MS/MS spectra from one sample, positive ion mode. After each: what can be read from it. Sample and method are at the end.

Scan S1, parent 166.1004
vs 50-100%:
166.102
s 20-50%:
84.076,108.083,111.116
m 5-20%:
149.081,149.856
Not annotated. Observed at 9.1 min.

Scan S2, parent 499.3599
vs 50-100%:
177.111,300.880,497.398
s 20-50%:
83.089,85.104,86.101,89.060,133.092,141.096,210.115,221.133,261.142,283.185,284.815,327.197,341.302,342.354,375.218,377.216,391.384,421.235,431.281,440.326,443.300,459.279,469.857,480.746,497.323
Precursor loses C4H8 to 443.300. Observed at 8.3 min.

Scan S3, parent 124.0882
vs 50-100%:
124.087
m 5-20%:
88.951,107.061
Precursor loses NH3 to 107.061. C6H10N3+; most likely C6H9N3 as [M+H]+. No structure assigned. This scan alone may not settle the call. Confidence 0.79. Observed at 8.0 min.
Chance of each structure for C6H9N3 [M+H]+: 2-amino-4,6-dimethylpyrimidine, Cc1cc(C)nc(N)n1: 0.33; 2,5-dimethylpyrimidin-4-amine, Cc1ncc(C)c(N)n1: 0.03; other: 0.64

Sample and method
Source: Homo sapiens
MS platform: maXis
Material: facial skin swab
Method: C18 reverse phase, ESI positive, maXis
Extract: ethanol-water 1:1
Clinical group: healthy
Title: Shiseido skin samples
